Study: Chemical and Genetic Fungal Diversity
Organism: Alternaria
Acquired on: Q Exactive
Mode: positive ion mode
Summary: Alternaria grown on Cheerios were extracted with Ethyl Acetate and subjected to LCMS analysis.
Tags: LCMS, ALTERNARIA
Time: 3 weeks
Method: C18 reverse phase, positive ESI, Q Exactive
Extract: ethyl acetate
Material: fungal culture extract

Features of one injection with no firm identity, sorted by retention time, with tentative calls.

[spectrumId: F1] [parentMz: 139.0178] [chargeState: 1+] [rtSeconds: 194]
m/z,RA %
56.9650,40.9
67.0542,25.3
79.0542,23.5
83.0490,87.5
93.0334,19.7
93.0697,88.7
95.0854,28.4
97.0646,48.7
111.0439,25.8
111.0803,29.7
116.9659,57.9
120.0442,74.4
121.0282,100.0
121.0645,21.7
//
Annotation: Unassigned.

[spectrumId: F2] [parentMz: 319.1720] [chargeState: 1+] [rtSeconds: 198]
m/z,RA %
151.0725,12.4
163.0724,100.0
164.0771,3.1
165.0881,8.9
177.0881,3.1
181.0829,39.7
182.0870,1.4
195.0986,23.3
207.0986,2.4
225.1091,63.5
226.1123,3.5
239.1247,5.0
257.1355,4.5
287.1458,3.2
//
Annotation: [M+H]+ of C11H22N6O5; a weak lead is COCN(CO)c1nc(NCO)nc(N(COC)COC)n1 or something close to it.
Fragment ions: 163.0724 = C6H7N6+ loss of C5H16O5 | 165.0881 = C6H9N6+ loss of C5H14O5 | 225.1091 = C8H13N6O2+ loss of C3H10O3 | 239.1247 = C9H15N6O2+ loss of C2H8O3 | 257.1355 = C9H17N6O3+ loss of C2H6O2
Structure candidates for C11H22N6O5 [M+H]+, most likely first: COCN(CO)c1nc(NCO)nc(N(COC)COC)n1 (0.30) | COCNc1nc(N(CO)COC)nc(N(CO)COC)n1 (0.24) | not listed (0.46)

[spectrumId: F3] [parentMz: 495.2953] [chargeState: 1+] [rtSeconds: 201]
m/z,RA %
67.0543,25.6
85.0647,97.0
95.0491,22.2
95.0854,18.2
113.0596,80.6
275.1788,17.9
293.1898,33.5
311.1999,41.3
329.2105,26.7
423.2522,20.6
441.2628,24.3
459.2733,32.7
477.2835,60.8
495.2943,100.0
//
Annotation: C27H43O8+; most likely C27H42O8 as [M+H]+. No structure assigned.
Fragment ions: 67.0543 = C5H7+ | 85.0647 = C5H9O+ | 95.0491 = C6H7O+ | 95.0854 = C7H11+ | 113.0596 = C6H9O2+ | 329.2105 = C21H29O3+ loss of C6H14O5 | 423.2522 = C27H35O4+ loss of H8O4 | 441.2628 = C27H37O5+ loss of 3 H2O | 459.2733 = C27H39O6+ loss of 2 H2O | 477.2835 = C27H41O7+ loss of H2O | 495.2943 = C27H43O8+ (precursor)
